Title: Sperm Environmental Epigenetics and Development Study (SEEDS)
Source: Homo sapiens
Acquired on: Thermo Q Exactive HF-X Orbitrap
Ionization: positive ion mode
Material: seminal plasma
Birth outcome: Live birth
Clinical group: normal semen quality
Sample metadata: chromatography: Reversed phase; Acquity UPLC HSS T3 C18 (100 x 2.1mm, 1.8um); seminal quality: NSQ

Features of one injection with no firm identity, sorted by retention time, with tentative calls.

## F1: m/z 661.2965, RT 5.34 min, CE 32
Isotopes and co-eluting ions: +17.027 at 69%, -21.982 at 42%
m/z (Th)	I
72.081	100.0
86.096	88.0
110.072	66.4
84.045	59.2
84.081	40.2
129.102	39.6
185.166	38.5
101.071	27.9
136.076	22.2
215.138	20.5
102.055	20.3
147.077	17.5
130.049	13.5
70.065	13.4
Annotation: Low-mass fragments fit 147.077 C5H11N2O3+, 136.076 C8H10NO+, 129.102 C6H13N2O+, 110.072 C5H8N3+, 102.055 C4H8NO2+, 101.071 C4H9N2O+, 86.096 C5H12N+, 84.081 C5H10N+, 84.045 C4H6NO+, 72.081 C4H10N+, 70.065 C4H8N+. Often a marker: 136.076 (tyrosine immonium), 110.072 (histidine immonium), 86.096 (leucine or isoleucine immonium); isomers are possible.

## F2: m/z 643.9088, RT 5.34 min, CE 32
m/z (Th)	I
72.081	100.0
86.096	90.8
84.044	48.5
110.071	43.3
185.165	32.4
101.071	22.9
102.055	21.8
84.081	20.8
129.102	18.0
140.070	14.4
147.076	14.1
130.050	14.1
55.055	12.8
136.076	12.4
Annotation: Low-mass fragments fit 147.076 C5H11N2O3+, 140.070 C7H10NO2+, 136.076 C8H10NO+, 130.050 C5H8NO3+, 129.102 C6H13N2O+, 110.071 C5H8N3+, 102.055 C4H8NO2+, 101.071 C4H9N2O+, 86.096 C5H12N+, 84.081 C5H10N+, 84.044 C4H6NO+, 72.081 C4H10N+, 55.055 C4H7+. Often a marker: 110.071 (histidine immonium), 86.096 (leucine or isoleucine immonium), 84.081 (lysine or pipecolate immonium); isomers are possible. The spectrum may be mixed.

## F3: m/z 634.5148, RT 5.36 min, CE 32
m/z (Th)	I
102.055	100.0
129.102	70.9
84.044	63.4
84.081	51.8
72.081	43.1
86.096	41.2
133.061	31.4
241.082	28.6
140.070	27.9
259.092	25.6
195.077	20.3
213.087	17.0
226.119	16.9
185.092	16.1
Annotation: Low-mass fragments fit 129.102 C6H13N2O+, 102.055 C4H8NO2+, 86.096 C5H12N+, 84.081 C5H10N+, 84.044 C4H6NO+, 72.081 C4H10N+. Often a marker: 86.096 (leucine or isoleucine immonium), 84.081 (lysine or pipecolate immonium), 84.044 (glutamate or glutamine fragment); isomers are possible. Ranked ion formulas (unconfirmed): C37H68N3O5+ (score 0.36, explains 88%). The spectrum may be mixed.

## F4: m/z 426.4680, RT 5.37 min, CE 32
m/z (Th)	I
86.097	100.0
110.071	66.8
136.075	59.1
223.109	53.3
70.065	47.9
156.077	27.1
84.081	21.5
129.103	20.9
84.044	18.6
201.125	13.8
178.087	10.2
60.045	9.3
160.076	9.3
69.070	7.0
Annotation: Low-mass fragments fit 156.077 C6H10N3O2+, 129.103 C6H13N2O+, 110.071 C5H8N3+, 86.097 C5H12N+, 84.081 C5H10N+, 84.044 C4H6NO+, 70.065 C4H8N+, 69.070 C5H9+, 60.045 C2H6NO+. Often a marker: 110.071 (histidine immonium), 86.097 (leucine or isoleucine immonium), 84.081 (lysine or pipecolate immonium); isomers are possible. The spectrum may be mixed.

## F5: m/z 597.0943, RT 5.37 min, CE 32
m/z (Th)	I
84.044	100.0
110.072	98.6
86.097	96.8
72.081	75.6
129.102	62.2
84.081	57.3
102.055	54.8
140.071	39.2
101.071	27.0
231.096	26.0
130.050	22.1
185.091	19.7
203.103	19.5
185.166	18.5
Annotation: Low-mass fragments fit 140.071 C7H10NO2+, 130.050 C5H8NO3+, 129.102 C6H13N2O+, 110.072 C5H8N3+, 102.055 C4H8NO2+, 101.071 C4H9N2O+, 86.097 C5H12N+, 84.081 C5H10N+, 84.044 C4H6NO+, 72.081 C4H10N+. Often a marker: 110.072 (histidine immonium), 86.097 (leucine or isoleucine immonium), 84.081 (lysine or pipecolate immonium); isomers are possible. The spectrum may be mixed.

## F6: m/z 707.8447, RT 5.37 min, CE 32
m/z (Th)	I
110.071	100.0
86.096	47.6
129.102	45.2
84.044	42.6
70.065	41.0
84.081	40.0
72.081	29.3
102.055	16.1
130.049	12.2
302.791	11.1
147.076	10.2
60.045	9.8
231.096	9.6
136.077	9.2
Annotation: Low-mass fragments fit 129.102 C6H13N2O+, 110.071 C5H8N3+, 102.055 C4H8NO2+, 86.096 C5H12N+, 84.081 C5H10N+, 84.044 C4H6NO+, 72.081 C4H10N+, 70.065 C4H8N+, 60.045 C2H6NO+. Often a marker: 110.071 (histidine immonium), 86.096 (leucine or isoleucine immonium), 84.081 (lysine or pipecolate immonium); isomers are possible. The spectrum may be mixed.

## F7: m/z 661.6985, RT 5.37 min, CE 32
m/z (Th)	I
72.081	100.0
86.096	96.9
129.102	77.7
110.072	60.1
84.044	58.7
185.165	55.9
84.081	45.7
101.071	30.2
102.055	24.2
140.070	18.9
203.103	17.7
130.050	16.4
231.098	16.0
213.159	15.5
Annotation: Low-mass fragments fit 130.050 C5H8NO3+, 129.102 C6H13N2O+, 110.072 C5H8N3+, 102.055 C4H8NO2+, 101.071 C4H9N2O+, 86.096 C5H12N+, 84.081 C5H10N+, 84.044 C4H6NO+, 72.081 C4H10N+. Often a marker: 110.072 (histidine immonium), 86.096 (leucine or isoleucine immonium), 84.081 (lysine or pipecolate immonium); isomers are possible. Ranked ion formulas (unconfirmed): C44H89N2O+ (score 0.24, explains 57%). The spectrum may be mixed.

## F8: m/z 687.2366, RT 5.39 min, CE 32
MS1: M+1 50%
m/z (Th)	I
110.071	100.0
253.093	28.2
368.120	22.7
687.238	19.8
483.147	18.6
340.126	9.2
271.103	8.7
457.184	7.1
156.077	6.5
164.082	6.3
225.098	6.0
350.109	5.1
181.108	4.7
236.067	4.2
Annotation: Low-mass fragments fit 156.077 C6H10N3O2+, 110.071 C5H8N3+. Often a marker: 110.071 (histidine immonium); isomers are possible.

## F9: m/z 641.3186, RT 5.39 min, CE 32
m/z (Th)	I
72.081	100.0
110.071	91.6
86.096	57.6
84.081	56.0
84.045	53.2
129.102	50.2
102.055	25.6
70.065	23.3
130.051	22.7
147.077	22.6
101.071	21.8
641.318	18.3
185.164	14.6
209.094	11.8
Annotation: Low-mass fragments fit 147.077 C5H11N2O3+, 130.051 C5H8NO3+, 129.102 C6H13N2O+, 110.071 C5H8N3+, 102.055 C4H8NO2+, 101.071 C4H9N2O+, 86.096 C5H12N+, 84.081 C5H10N+, 84.045 C4H6NO+, 72.081 C4H10N+, 70.065 C4H8N+. Often a marker: 110.071 (histidine immonium), 86.096 (leucine or isoleucine immonium), 84.081 (lysine or pipecolate immonium); isomers are possible. The spectrum may be mixed.

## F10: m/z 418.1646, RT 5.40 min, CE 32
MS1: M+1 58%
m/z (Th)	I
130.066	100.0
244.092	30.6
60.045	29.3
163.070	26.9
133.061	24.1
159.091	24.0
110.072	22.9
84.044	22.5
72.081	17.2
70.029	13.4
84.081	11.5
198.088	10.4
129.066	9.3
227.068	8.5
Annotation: Low-mass fragments fit 159.091 C10H11N2+, 129.066 C5H9N2O2+, 110.072 C5H8N3+, 84.081 C5H10N+, 84.044 C4H6NO+, 72.081 C4H10N+, 70.029 C3H4NO+, 60.045 C2H6NO+. Often a marker: 159.091 (tryptophan immonium), 110.072 (histidine immonium), 84.044 (glutamate or glutamine fragment); isomers are possible.

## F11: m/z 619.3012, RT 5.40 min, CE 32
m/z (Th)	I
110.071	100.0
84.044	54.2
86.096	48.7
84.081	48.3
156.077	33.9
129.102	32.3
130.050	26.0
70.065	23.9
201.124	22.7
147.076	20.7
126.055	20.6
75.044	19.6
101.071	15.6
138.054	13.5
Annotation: Low-mass fragments fit 156.077 C6H10N3O2+, 147.076 C5H11N2O3+, 130.050 C5H8NO3+, 129.102 C6H13N2O+, 126.055 C6H8NO2+, 110.071 C5H8N3+, 101.071 C4H9N2O+, 86.096 C5H12N+, 84.081 C5H10N+, 84.044 C4H6NO+, 75.044 C3H7O2+, 70.065 C4H8N+. Often a marker: 110.071 (histidine immonium), 86.096 (leucine or isoleucine immonium), 84.081 (lysine or pipecolate immonium); isomers are possible. The spectrum may be mixed.

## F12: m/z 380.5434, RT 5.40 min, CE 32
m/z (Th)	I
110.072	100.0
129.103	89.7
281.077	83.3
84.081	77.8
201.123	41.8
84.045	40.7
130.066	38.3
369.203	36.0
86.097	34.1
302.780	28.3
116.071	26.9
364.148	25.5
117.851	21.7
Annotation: Low-mass fragments fit 129.103 C6H13N2O+, 116.071 C5H10NO2+, 110.072 C5H8N3+, 86.097 C5H12N+, 84.081 C5H10N+, 84.045 C4H6NO+. Often a marker: 110.072 (histidine immonium), 86.097 (leucine or isoleucine immonium), 84.081 (lysine or pipecolate immonium); isomers are possible.

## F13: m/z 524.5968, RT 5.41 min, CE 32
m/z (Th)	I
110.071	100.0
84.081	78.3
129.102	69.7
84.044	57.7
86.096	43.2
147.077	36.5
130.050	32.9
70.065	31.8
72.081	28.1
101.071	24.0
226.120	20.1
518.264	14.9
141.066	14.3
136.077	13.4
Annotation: Low-mass fragments fit 147.077 C5H11N2O3+, 141.066 C6H9N2O2+, 130.050 C5H8NO3+, 129.102 C6H13N2O+, 110.071 C5H8N3+, 101.071 C4H9N2O+, 86.096 C5H12N+, 84.081 C5H10N+, 84.044 C4H6NO+, 72.081 C4H10N+, 70.065 C4H8N+. Often a marker: 110.071 (histidine immonium), 86.096 (leucine or isoleucine immonium), 84.081 (lysine or pipecolate immonium); isomers are possible. The spectrum may be mixed.

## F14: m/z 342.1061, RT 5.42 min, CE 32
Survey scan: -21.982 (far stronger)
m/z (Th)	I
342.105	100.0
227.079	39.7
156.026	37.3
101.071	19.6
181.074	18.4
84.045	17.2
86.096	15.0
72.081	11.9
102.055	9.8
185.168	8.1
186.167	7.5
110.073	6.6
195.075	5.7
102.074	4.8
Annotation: Tentatively aspartyltryptophan, NC(CC(=O)O)C(=O)NC(Cc1c[nH]c2ccccc12)C(=O)O or a related isomer (C15H17N3O5, [M+Na]+). Class: Carboxylic acids and derivatives. This ion alone may not settle the call.
Fragment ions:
72.081 = C4H10N+
84.045 = C4H6NO+
86.096 = C5H12N+
101.071 = C4H9N2O+
102.055 = C4H8NO2+
156.026 = C4H7NNaO4+
181.074 = C10H10N2Na+
227.079 = C11H12N2NaO2+
342.105 = C15H17N3NaO5+ precursor

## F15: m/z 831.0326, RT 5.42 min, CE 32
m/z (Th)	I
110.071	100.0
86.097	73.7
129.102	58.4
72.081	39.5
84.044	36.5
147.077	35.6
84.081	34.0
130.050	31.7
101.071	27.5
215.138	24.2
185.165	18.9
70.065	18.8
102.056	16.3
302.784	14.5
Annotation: Low-mass fragments fit 147.077 C5H11N2O3+, 130.050 C5H8NO3+, 129.102 C6H13N2O+, 110.071 C5H8N3+, 101.071 C4H9N2O+, 86.097 C5H12N+, 84.081 C5H10N+, 84.044 C4H6NO+, 72.081 C4H10N+, 70.065 C4H8N+. Often a marker: 110.071 (histidine immonium), 86.097 (leucine or isoleucine immonium), 84.081 (lysine or pipecolate immonium); isomers are possible. The spectrum may be mixed.

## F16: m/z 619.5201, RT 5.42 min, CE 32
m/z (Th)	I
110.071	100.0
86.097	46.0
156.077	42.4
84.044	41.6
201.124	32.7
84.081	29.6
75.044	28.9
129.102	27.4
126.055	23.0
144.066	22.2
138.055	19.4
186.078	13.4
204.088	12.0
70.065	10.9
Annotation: Low-mass fragments fit 156.077 C6H10N3O2+, 144.066 C6H10NO3+, 138.055 C7H8NO2+, 129.102 C6H13N2O+, 126.055 C6H8NO2+, 110.071 C5H8N3+, 86.097 C5H12N+, 84.081 C5H10N+, 84.044 C4H6NO+, 75.044 C3H7O2+, 70.065 C4H8N+. Often a marker: 110.071 (histidine immonium), 86.097 (leucine or isoleucine immonium), 84.081 (lysine or pipecolate immonium); isomers are possible. The spectrum may be mixed.

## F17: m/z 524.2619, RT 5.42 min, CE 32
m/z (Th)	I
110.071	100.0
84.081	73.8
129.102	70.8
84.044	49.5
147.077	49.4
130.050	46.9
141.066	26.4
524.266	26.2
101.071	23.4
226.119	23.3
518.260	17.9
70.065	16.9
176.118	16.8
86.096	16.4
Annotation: Low-mass fragments fit 147.077 C5H11N2O3+, 141.066 C6H9N2O2+, 130.050 C5H8NO3+, 129.102 C6H13N2O+, 110.071 C5H8N3+, 101.071 C4H9N2O+, 86.096 C5H12N+, 84.081 C5H10N+, 84.044 C4H6NO+, 70.065 C4H8N+. Often a marker: 110.071 (histidine immonium), 86.096 (leucine or isoleucine immonium), 84.081 (lysine or pipecolate immonium); isomers are possible. The spectrum may be mixed.

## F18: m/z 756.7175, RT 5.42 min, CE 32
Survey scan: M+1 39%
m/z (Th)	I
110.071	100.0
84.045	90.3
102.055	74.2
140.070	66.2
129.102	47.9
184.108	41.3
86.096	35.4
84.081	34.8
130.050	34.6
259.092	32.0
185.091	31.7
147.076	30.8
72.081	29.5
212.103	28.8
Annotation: Low-mass fragments fit 147.076 C5H11N2O3+, 140.070 C7H10NO2+, 130.050 C5H8NO3+, 129.102 C6H13N2O+, 110.071 C5H8N3+, 102.055 C4H8NO2+, 86.096 C5H12N+, 84.081 C5H10N+, 84.045 C4H6NO+, 72.081 C4H10N+. Often a marker: 110.071 (histidine immonium), 86.096 (leucine or isoleucine immonium), 84.081 (lysine or pipecolate immonium); isomers are possible.

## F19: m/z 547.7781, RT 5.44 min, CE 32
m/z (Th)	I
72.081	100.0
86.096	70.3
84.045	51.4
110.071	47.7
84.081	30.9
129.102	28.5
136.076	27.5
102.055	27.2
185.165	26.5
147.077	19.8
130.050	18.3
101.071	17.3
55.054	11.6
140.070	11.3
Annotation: Low-mass fragments fit 147.077 C5H11N2O3+, 140.070 C7H10NO2+, 136.076 C8H10NO+, 130.050 C5H8NO3+, 129.102 C6H13N2O+, 110.071 C5H8N3+, 102.055 C4H8NO2+, 101.071 C4H9N2O+, 86.096 C5H12N+, 84.081 C5H10N+, 84.045 C4H6NO+, 72.081 C4H10N+, 55.054 C4H7+. Often a marker: 136.076 (tyrosine immonium), 110.071 (histidine immonium), 86.096 (leucine or isoleucine immonium); isomers are possible. The spectrum may be mixed.

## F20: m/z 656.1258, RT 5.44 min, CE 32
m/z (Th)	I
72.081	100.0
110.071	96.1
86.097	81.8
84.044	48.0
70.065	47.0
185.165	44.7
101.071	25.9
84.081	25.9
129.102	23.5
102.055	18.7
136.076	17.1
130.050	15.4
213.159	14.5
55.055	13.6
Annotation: Low-mass fragments fit 136.076 C8H10NO+, 130.050 C5H8NO3+, 129.102 C6H13N2O+, 110.071 C5H8N3+, 102.055 C4H8NO2+, 101.071 C4H9N2O+, 86.097 C5H12N+, 84.081 C5H10N+, 84.044 C4H6NO+, 72.081 C4H10N+, 70.065 C4H8N+, 55.055 C4H7+. Often a marker: 136.076 (tyrosine immonium), 110.071 (histidine immonium), 86.097 (leucine or isoleucine immonium); isomers are possible. The spectrum may be mixed.

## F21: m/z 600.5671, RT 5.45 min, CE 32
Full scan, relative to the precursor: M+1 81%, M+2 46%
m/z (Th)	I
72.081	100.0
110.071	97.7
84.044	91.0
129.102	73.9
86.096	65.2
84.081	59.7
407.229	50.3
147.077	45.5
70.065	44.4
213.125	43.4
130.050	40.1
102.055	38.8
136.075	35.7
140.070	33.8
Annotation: Low-mass fragments fit 147.077 C5H11N2O3+, 130.050 C5H8NO3+, 129.102 C6H13N2O+, 110.071 C5H8N3+, 102.055 C4H8NO2+, 86.096 C5H12N+, 84.081 C5H10N+, 84.044 C4H6NO+, 72.081 C4H10N+, 70.065 C4H8N+. Often a marker: 110.071 (histidine immonium), 86.096 (leucine or isoleucine immonium), 84.081 (lysine or pipecolate immonium); isomers are possible.

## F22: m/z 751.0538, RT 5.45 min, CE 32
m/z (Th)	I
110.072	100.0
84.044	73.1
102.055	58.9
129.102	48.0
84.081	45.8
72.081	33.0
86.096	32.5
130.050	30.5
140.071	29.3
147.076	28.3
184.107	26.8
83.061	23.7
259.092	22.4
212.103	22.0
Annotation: Low-mass fragments fit 147.076 C5H11N2O3+, 140.071 C7H10NO2+, 130.050 C5H8NO3+, 129.102 C6H13N2O+, 110.072 C5H8N3+, 102.055 C4H8NO2+, 86.096 C5H12N+, 84.081 C5H10N+, 84.044 C4H6NO+, 83.061 C4H7N2+, 72.081 C4H10N+. Often a marker: 110.072 (histidine immonium), 86.096 (leucine or isoleucine immonium), 84.081 (lysine or pipecolate immonium); isomers are possible. The spectrum may be mixed.

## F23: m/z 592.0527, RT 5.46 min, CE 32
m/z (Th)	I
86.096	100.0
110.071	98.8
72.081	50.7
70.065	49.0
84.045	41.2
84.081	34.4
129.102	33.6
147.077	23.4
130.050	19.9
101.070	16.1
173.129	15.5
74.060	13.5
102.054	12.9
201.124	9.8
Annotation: Low-mass fragments fit 147.077 C5H11N2O3+, 130.050 C5H8NO3+, 129.102 C6H13N2O+, 110.071 C5H8N3+, 102.054 C4H8NO2+, 101.070 C4H9N2O+, 86.096 C5H12N+, 84.081 C5H10N+, 84.045 C4H6NO+, 74.060 C3H8NO+, 72.081 C4H10N+, 70.065 C4H8N+. Often a marker: 110.071 (histidine immonium), 86.096 (leucine or isoleucine immonium), 84.081 (lysine or pipecolate immonium); isomers are possible.

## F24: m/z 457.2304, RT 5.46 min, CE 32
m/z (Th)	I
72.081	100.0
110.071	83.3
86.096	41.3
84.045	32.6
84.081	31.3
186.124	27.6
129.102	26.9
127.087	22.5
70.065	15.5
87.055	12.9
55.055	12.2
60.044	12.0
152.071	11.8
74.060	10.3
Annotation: Low-mass fragments fit 152.071 C8H10NO2+, 129.102 C6H13N2O+, 127.087 C6H11N2O+, 110.071 C5H8N3+, 87.055 C3H7N2O+, 86.096 C5H12N+, 84.081 C5H10N+, 84.045 C4H6NO+, 74.060 C3H8NO+, 72.081 C4H10N+, 70.065 C4H8N+, 60.044 C2H6NO+, 55.055 C4H7+. Often a marker: 110.071 (histidine immonium), 86.096 (leucine or isoleucine immonium), 84.081 (lysine or pipecolate immonium); isomers are possible. The spectrum may be mixed.

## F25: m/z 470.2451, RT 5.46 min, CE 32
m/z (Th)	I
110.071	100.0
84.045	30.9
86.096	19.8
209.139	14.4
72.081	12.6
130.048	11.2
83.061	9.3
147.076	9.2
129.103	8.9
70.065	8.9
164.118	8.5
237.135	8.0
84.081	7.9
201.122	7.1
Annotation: Low-mass fragments fit 164.118 C9H14N3+, 147.076 C5H11N2O3+, 129.103 C6H13N2O+, 110.071 C5H8N3+, 86.096 C5H12N+, 84.081 C5H10N+, 84.045 C4H6NO+, 83.061 C4H7N2+, 72.081 C4H10N+, 70.065 C4H8N+. Often a marker: 110.071 (histidine immonium), 86.096 (leucine or isoleucine immonium), 84.045 (glutamate or glutamine fragment); isomers are possible.

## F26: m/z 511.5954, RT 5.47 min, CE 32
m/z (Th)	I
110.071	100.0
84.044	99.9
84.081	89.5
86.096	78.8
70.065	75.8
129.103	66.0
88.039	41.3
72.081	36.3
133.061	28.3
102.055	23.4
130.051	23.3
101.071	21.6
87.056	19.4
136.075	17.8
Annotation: Low-mass fragments fit 129.103 C6H13N2O+, 110.071 C5H8N3+, 102.055 C4H8NO2+, 101.071 C4H9N2O+, 88.039 C3H6NO2+, 87.056 C3H7N2O+, 86.096 C5H12N+, 84.081 C5H10N+, 84.044 C4H6NO+, 72.081 C4H10N+, 70.065 C4H8N+. Often a marker: 110.071 (histidine immonium), 86.096 (leucine or isoleucine immonium), 84.081 (lysine or pipecolate immonium); isomers are possible. The spectrum may be mixed.

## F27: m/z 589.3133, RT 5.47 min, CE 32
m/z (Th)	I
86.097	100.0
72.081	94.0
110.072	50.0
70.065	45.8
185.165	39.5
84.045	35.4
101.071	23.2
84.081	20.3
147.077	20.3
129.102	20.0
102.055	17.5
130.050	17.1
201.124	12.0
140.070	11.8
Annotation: Low-mass fragments fit 147.077 C5H11N2O3+, 140.070 C7H10NO2+, 130.050 C5H8NO3+, 129.102 C6H13N2O+, 110.072 C5H8N3+, 102.055 C4H8NO2+, 101.071 C4H9N2O+, 86.097 C5H12N+, 84.081 C5H10N+, 84.045 C4H6NO+, 72.081 C4H10N+, 70.065 C4H8N+. Often a marker: 110.072 (histidine immonium), 86.097 (leucine or isoleucine immonium), 84.081 (lysine or pipecolate immonium); isomers are possible. Ranked ion formulas (unconfirmed): C32H41N6O5+ (score 0.13, explains 100%). The spectrum may be mixed.

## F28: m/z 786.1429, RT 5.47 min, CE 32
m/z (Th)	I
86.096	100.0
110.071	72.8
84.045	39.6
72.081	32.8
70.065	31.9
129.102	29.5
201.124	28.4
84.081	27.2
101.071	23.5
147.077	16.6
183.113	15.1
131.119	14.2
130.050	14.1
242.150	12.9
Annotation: Low-mass fragments fit 147.077 C5H11N2O3+, 130.050 C5H8NO3+, 129.102 C6H13N2O+, 110.071 C5H8N3+, 101.071 C4H9N2O+, 86.096 C5H12N+, 84.081 C5H10N+, 84.045 C4H6NO+, 72.081 C4H10N+, 70.065 C4H8N+. Often a marker: 110.071 (histidine immonium), 86.096 (leucine or isoleucine immonium), 84.081 (lysine or pipecolate immonium); isomers are possible. The spectrum may be mixed.

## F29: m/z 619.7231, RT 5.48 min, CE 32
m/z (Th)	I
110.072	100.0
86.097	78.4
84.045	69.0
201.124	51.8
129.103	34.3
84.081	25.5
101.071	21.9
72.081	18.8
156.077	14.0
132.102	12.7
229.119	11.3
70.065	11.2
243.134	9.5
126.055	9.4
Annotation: Low-mass fragments fit 156.077 C6H10N3O2+, 132.102 C6H14NO2+, 129.103 C6H13N2O+, 126.055 C6H8NO2+, 110.072 C5H8N3+, 101.071 C4H9N2O+, 86.097 C5H12N+, 84.081 C5H10N+, 84.045 C4H6NO+, 72.081 C4H10N+, 70.065 C4H8N+. Often a marker: 110.072 (histidine immonium), 86.097 (leucine or isoleucine immonium), 84.081 (lysine or pipecolate immonium); isomers are possible. The spectrum may be mixed.
